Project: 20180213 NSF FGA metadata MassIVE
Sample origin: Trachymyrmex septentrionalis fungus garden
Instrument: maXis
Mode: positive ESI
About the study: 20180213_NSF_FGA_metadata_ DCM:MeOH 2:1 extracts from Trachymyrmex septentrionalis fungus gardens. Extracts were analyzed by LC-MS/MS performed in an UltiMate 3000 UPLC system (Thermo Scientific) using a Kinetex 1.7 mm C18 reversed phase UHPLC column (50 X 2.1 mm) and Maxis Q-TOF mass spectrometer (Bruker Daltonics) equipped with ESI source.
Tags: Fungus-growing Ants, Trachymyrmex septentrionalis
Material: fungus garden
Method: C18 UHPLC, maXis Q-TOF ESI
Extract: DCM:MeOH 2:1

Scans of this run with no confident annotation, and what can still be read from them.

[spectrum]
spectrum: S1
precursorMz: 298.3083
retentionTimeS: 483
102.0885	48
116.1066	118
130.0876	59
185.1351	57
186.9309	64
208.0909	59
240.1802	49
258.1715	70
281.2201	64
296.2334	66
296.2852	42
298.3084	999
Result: [M+H]+ of C19H39NO; a weak lead is Tridemorph, CCCCCCCCCCCCCN1CC(C)OC(C)C1 or something close to it.

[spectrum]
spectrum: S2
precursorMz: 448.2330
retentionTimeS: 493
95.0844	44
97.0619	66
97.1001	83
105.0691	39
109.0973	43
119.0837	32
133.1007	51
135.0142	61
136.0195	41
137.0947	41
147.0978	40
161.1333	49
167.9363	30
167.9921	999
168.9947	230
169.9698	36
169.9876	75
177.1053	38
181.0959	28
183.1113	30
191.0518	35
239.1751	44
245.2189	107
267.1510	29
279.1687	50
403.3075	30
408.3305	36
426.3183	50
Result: Small ions: 133.1007 C10H13+, 97.1001 C7H13+.

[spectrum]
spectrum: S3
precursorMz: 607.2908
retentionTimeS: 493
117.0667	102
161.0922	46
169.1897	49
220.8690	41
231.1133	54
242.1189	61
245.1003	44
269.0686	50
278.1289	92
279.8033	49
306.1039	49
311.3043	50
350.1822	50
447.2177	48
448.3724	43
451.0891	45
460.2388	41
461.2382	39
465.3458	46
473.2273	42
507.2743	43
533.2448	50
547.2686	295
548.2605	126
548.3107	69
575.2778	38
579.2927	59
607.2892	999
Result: Losses from the precursor: CO to 579.2927, C2H4O2 to 547.2686.

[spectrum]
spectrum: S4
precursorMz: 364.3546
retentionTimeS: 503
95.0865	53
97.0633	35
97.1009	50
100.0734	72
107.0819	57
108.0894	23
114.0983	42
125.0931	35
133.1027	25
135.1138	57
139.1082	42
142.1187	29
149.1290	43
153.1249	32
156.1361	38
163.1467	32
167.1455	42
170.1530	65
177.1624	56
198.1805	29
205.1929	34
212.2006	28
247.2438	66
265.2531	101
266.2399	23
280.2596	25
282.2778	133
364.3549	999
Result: Ion formula probably C24H46NO+. A better scan would help confirm this.

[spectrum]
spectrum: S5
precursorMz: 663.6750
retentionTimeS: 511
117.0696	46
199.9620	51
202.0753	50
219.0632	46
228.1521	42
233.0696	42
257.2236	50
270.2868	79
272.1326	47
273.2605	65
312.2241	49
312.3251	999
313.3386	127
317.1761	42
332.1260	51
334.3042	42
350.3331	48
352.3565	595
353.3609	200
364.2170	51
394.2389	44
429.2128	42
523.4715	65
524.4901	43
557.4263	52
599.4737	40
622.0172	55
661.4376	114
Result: Ion formula probably C43H87N2O2+. A better scan would help confirm this.
Fragment ions: 352.3565 = C23H46NO+; 312.3251 = C20H42NO+; 117.0696 = C9H9+
Ranked candidates for C43H86N2O2 [M+H]+: N-[1-(icosanoylamino)propyl]icosanamide, CCCCCCCCCCCCCCCCCCCC(=O)NC(CC)NC(=O)CCCCCCCCCCCCCCCCCCC: 0.27; none of these: 0.73

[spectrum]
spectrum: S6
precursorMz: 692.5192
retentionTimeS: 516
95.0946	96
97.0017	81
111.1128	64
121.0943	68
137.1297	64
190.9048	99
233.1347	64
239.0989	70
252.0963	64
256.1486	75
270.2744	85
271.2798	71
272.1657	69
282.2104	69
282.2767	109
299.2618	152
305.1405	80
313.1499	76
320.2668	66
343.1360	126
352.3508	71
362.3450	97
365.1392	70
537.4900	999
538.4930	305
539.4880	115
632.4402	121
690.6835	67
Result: Likely formula C37H71O8P ([M+NH4]+, ion C37H75NO8P+).
Fragment ions: 537.4900 = C34H65O4+ loss of C3H10NO4P; 282.2767 = C18H36NO+; 272.1657 = C17H22NO2+

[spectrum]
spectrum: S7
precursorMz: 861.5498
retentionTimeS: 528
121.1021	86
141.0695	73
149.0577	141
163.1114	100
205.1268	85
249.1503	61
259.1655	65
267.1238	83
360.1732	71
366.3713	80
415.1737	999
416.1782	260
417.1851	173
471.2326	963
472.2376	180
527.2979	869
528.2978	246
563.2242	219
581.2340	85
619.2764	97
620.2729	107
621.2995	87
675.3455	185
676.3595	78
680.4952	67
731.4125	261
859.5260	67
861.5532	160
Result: Small ions: 141.0695 C11H9+, 121.1021 C9H13+.

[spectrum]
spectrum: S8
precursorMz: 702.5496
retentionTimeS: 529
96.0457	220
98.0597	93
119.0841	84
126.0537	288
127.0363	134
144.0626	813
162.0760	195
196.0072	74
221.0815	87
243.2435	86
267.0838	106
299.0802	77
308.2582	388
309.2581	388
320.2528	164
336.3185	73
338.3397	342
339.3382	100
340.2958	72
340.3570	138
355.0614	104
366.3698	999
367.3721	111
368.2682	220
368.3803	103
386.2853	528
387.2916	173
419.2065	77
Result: Ion formula probably C39H76NO9+.
Fragment ions: 386.2853 = C28H36N+; 366.3698 = C24H48NO+; 340.3570 = C22H46NO+; 338.3397 = C22H44NO+; 309.2581 = C23H33+; 308.2582 = C19H34NO2+; 267.0838 = C13H15O6+; 221.0815 = C12H13O4+; 196.0072 = C4H6NO8+; 162.0760 = C6H12NO4+; 126.0537 = C6H8NO2+; 119.0841 = C9H11+; 98.0597 = C5H8NO+

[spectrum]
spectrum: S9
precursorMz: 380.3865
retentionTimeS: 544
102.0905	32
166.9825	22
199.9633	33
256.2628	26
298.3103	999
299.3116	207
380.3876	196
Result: Likely formula C25H49NO ([M+H]+, ion C25H50NO+).
Fragment ions: 380.3876 = C25H50NO+ (precursor); 298.3103 = C19H40NO+ loss of C6H10

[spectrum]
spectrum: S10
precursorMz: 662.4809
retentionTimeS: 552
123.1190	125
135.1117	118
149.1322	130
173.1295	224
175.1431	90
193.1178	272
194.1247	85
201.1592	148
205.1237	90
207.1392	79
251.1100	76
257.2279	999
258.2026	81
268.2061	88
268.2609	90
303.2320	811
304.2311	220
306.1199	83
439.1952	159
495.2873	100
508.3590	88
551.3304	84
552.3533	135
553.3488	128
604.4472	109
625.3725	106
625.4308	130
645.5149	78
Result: Small ions: 149.1322 C11H17+, 135.1117 C5H15N2O2+.

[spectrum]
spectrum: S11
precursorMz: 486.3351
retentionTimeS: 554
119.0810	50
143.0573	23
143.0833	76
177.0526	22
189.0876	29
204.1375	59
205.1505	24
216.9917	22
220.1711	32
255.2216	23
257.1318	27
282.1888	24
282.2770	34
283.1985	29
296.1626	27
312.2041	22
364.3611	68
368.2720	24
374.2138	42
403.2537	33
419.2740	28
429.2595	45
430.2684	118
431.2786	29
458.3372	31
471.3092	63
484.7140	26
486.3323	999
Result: Losses from the precursor: CO to 458.3372.

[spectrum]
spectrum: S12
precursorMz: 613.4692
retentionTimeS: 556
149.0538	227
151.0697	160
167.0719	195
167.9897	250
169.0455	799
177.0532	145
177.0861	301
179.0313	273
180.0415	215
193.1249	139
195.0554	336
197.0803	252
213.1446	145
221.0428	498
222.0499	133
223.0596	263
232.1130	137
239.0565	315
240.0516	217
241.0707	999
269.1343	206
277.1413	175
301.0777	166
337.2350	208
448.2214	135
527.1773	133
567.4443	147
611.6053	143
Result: Not annotated.

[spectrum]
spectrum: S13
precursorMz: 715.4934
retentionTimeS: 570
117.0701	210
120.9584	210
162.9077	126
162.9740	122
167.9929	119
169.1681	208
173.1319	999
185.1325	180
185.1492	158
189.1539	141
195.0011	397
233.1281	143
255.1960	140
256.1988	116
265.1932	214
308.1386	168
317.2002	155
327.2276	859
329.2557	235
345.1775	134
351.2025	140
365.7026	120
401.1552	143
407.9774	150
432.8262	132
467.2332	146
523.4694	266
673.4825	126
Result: Losses from the precursor: C2H2O to 673.4825. Small ions: 169.1681 C10H21N2+, 117.0701 C9H9+.

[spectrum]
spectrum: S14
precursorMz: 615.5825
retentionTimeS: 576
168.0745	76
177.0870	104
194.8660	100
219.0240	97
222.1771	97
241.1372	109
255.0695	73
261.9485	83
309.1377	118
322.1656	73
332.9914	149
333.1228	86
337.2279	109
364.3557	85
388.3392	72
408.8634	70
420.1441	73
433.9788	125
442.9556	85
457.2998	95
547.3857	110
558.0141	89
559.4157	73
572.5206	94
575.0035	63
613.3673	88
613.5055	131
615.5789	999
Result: Ion formula C38H76N2NaO2+; adduct and structure open. Another ion of the same compound would help confirm this.

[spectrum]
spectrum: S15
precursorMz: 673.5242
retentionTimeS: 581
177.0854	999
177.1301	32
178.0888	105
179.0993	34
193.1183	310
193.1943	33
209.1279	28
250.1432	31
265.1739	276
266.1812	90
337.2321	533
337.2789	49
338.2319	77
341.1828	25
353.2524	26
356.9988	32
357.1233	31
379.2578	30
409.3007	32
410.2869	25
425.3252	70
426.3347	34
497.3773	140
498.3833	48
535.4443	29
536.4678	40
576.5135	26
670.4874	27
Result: Formula candidates: C35H75N2NaO6P+, score 0.13.

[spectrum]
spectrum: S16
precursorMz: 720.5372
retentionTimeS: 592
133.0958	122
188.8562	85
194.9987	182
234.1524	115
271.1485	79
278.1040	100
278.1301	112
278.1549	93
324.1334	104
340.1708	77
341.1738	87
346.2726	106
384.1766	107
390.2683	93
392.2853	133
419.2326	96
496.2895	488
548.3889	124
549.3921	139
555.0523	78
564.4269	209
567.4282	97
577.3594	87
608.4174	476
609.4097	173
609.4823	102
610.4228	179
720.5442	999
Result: Small ions: 133.0958 C5H13N2O2+.

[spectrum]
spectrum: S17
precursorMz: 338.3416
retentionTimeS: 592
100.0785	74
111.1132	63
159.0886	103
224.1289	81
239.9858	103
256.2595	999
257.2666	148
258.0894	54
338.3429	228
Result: Ion formula probably C22H44NO+. A better scan would help confirm this. Some main peaks are unassigned, so the spectrum may be mixed.

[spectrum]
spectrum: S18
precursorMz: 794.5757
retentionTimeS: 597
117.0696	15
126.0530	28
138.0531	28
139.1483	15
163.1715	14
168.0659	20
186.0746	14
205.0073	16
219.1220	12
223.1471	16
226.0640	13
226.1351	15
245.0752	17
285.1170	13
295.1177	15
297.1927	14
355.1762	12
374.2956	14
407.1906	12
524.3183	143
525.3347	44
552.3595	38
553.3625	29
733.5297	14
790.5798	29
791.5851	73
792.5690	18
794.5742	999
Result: Small ions: 139.1483 C10H19+, 117.0696 C9H9+.

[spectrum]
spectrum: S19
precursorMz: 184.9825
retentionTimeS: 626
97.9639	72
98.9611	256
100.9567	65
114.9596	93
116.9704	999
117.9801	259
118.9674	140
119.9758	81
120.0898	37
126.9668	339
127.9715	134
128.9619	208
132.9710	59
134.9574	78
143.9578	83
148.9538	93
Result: Likely inorganic or metal-containing ion.

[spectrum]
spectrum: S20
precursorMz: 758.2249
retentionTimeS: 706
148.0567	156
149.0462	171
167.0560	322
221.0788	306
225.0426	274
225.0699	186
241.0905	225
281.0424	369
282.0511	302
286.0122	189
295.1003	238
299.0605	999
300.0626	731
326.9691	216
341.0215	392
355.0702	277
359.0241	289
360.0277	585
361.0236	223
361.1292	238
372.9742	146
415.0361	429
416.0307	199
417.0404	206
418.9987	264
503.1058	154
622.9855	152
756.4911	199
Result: Likely siloxane background ion. A better scan would help confirm this.

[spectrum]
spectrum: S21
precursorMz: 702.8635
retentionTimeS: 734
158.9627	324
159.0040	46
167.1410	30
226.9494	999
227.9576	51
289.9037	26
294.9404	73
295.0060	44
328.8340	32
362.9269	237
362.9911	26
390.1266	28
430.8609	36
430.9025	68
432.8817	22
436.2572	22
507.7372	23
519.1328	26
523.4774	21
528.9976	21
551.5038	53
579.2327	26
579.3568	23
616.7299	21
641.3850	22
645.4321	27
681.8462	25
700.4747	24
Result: Likely salt cluster ion: C10O10F15Na6+.
